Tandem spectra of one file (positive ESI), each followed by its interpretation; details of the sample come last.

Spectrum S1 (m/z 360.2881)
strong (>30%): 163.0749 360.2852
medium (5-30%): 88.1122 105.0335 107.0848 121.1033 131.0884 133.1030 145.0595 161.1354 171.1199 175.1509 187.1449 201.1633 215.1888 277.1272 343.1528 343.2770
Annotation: Low-mass fragments fit 88.1122 C5H14N+. Ranked ion formulas (unconfirmed): C23H38NO2+ (score 0.32, explains 36%). tR 3.7 min.

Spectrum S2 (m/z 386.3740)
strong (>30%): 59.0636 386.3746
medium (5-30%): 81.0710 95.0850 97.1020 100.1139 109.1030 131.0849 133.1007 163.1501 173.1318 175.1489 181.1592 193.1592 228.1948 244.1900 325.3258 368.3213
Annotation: Low-mass fragments fit 97.1020 C7H13+, 81.0710 C6H9+. tR 3.2 min.

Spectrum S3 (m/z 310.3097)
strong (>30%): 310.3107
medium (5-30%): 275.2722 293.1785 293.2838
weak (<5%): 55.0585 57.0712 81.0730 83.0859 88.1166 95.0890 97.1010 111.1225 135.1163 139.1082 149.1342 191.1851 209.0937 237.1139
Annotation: Ion formula probably C20H40NO+. tR 3.6 min.

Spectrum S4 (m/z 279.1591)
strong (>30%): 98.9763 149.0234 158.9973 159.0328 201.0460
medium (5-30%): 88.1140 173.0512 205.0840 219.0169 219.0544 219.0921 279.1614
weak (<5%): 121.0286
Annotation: Probably not a sample metabolite as such: calcium adduct ion, CaC10H27N2O4+. tR 3.8 min.

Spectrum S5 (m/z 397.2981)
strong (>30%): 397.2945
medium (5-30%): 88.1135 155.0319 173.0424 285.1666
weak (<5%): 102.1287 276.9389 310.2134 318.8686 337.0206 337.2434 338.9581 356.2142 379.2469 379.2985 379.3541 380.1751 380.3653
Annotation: Low-mass fragments fit 102.1287 C6H16N+. tR 3.5 min.

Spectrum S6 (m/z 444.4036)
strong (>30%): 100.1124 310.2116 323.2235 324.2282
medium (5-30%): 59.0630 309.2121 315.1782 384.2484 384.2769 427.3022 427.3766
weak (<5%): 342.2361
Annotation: Ion formula probably C26H54NO4+. The call may need more than this one scan. Some main peaks are unassigned, so the spectrum may be mixed. tR 3.1 min.

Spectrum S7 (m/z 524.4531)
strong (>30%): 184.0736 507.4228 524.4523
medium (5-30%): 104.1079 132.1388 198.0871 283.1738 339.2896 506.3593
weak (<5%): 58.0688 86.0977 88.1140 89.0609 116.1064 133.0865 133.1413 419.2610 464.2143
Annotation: Low-mass fragments fit 132.1388 C7H18NO+, 104.1079 C5H14NO+, 89.0609 C4H9O2+. tR 3.5 min.

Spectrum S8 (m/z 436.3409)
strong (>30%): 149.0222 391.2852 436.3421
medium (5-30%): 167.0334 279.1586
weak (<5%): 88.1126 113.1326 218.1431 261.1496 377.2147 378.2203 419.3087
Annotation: C26H46NO4+; most likely C26H42O4 as [M+NH4]+. No structure assigned. This scan alone may not settle the call. tR 3.3 min.
Peak assignments: 113.1326: C8H17+; 167.0334: C8H7O4+; 279.1586: C16H23O4+; 391.2852: C24H39O4+ (C2H7N lost); 436.3421: C26H46NO4+ precursor

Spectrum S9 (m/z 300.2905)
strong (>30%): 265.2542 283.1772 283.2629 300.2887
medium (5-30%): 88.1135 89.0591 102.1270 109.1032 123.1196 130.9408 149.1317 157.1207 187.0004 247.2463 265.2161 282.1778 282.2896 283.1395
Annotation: Composition C18H38NO2+; not identified further. This scan alone may not settle the call. tR 3.3 min.

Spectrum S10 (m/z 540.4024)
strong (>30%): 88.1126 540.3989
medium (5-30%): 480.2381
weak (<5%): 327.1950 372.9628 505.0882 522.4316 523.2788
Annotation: Low-mass fragments fit 88.1126 C5H14N+. Ranked ion formulas (unconfirmed): C34H54NO4+ (score 0.11, explains 44%). tR 3.2 min.

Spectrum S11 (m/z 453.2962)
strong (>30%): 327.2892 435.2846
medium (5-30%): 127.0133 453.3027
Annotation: C22H46O7P+; most likely C22H45O7P as [M+H]+. No structure assigned. Likely class: Glycerophospholipids. tR 3.1 min.
Peak assignments: 327.2892: C20H39O3+; 435.2846: C22H44O6P+ (H2O lost); 453.3027: C22H46O7P+ precursor
Ranked candidates for C22H45O7P [M+H]+: CCCCCCCCCCCCCCCCC(=O)OCC(O)COP(=O)(OC)OC (in silico) 0.15; other 0.85

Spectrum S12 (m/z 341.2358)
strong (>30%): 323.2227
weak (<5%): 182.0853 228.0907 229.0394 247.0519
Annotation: Probably not a sample metabolite as such: calcium adduct ion, CaC18H37O3+. tR 3.2 min.

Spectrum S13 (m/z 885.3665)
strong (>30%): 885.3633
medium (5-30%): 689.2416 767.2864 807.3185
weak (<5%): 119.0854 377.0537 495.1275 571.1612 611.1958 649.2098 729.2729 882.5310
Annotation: Mass differences fit C6H6 to 807.3185. Low-mass fragments fit 119.0854 C9H11+. tR 4.0 min.

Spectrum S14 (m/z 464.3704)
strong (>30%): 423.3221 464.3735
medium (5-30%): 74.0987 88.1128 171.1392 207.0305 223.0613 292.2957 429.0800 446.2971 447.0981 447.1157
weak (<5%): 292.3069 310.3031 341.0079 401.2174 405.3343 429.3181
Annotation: Ion formula probably C28H50NO4+. This scan alone may not settle the call. tR 3.3 min.

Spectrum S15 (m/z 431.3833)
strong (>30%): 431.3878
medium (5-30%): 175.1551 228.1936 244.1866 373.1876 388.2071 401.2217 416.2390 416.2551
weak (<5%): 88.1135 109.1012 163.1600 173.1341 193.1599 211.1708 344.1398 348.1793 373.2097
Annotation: Low-mass fragments fit 109.1012 C8H13+. tR 3.3 min.

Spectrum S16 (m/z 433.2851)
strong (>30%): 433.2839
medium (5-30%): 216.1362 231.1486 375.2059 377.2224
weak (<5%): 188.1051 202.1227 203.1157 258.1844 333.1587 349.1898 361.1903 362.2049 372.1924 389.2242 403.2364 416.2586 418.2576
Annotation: [M+H]+ of C28H36N2O2, probably CCOc1ccc2c(c1)C(C)=CC(C)(C)N2c1cc(OCC)cc2c1NC(C)(C)C=C2C. tR 3.4 min.
Peak assignments: 202.1227: C13H16NO+; 231.1486: C14H19N2O+; 258.1844: C17H24NO+; 333.1587: C21H21N2O2+; 349.1898: C22H25N2O2+ (C6H12 lost); 361.1903: C23H25N2O2+ (C5H12 lost); 375.2059: C24H27N2O2+ (C4H10 lost); 377.2224: C24H29N2O2+ (C4H8 lost); 389.2242: C25H29N2O2+ (C3H8 lost); 403.2364: C26H31N2O2+ (C2H6 lost); 416.2586: C28H34NO2+ (NH3 lost); 433.2839: C28H37N2O2+ precursor
Ranked candidates for C28H36N2O2 [M+H]+: CCOc1ccc2c(c1)C(C)=CC(C)(C)N2c1cc(OCC)cc2c1NC(C)(C)C=C2C 0.71; other 0.29

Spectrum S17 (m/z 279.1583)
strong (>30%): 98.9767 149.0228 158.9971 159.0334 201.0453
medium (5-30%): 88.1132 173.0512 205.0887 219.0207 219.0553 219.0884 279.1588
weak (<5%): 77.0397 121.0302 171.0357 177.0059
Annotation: Probably not a sample metabolite as such: calcium adduct ion, CaC10H27N2O4+. tR 3.4 min.

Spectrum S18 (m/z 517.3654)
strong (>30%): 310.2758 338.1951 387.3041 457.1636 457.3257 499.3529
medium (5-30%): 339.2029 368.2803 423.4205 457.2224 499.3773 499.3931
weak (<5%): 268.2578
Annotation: Composition C27H53N2O5S+; not identified further. This scan alone may not settle the call. tR 3.1 min.

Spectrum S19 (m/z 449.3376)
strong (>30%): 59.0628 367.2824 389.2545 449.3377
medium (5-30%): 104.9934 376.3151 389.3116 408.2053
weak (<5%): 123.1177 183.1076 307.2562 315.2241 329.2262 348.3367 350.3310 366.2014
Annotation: Ion formula probably C26H45N2O4+. Another ion of the same compound would help confirm this. tR 3.2 min.
Peak assignments: 123.1177: C9H15+; 367.2824: C22H39O4+ (C4H6N2 lost); 389.2545: C23H35NO4+•; 449.3377: C26H45N2O4+ precursor

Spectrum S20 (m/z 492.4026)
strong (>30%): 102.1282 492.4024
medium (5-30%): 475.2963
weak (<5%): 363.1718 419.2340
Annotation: Ion formula probably C30H54NO4+. This scan alone may not settle the call. tR 3.6 min.

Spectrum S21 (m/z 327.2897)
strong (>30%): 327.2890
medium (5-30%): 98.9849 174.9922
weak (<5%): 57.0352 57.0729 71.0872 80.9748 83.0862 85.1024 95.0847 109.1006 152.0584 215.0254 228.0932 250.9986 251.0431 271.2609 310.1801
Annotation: Ion formula probably C20H39O3+. This scan alone may not settle the call. tR 3.2 min.

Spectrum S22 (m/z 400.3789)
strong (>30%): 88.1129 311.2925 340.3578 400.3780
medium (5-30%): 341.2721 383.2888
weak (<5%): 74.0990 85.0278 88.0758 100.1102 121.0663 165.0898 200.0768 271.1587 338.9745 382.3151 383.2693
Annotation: Ion formula probably C24H50NO3+. This scan alone may not settle the call. tR 3.2 min.
Peak assignments: 85.0278: C4H5O2+; 88.1129: C5H14N+; 311.2925: C20H39O2+ (C4H11NO lost); 340.3578: C22H46NO+ (C2H4O2 lost); 400.3780: C24H50NO3+ precursor
Ranked candidates for C24H50NO3 [M]+: 2-hydroxyethyl-dimethyl-(2-octadecanoyloxyethyl)azanium, CCCCCCCCCCCCCCCCCC(=O)OCC[N+](C)(C)CCO 0.17; other 0.83

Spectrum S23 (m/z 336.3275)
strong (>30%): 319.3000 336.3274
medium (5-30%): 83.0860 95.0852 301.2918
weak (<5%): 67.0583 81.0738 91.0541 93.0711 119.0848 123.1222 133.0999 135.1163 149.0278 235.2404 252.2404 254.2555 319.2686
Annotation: Composition C22H42NO+; not identified further. This scan alone may not settle the call. tR 3.9 min.
Peak assignments: 83.0860: C6H11+; 91.0541: C7H7+; 93.0711: C7H9+; 95.0852: C7H11+; 119.0848: C9H11+; 135.1163: C10H15+; 319.3000: C22H39O+ (NH3 lost); 336.3274: C22H42NO+ precursor

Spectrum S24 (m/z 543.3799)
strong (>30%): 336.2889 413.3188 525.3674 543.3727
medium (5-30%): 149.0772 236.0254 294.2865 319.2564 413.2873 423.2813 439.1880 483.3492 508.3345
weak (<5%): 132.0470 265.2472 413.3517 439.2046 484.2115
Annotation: C29H55N2O5S+; most likely C29H54N2O5S as [M+H]+. No structure assigned. This scan alone may not settle the call. tR 3.3 min.
Peak assignments: 132.0470: C5H10NOS+; 336.2889: C21H38NO2+; 413.2873: C27H41OS+; 413.3517: C27H45N2O+; 423.2813: C24H41NO3S+•; 483.3492: C28H51O4S+ (CH4N2O lost)
Ranked candidates for C29H54N2O5S [M+H]+: CCCCCCCCC=CCCCCCCCC(=O)SCCNC(=O)CCNC(=O)C(O)C(C)(C)CO (in silico) 0.14; other 0.86

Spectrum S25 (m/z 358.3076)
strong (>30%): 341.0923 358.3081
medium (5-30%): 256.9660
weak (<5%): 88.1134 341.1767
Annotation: Composition C22H41NNaO+; not identified further. Another ion of the same compound would help confirm this. tR 3.9 min.

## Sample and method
Source: Mus musculus
Health: control
Genotype: db/m
Enos background: +/+
Material: sciatic nerve
Study: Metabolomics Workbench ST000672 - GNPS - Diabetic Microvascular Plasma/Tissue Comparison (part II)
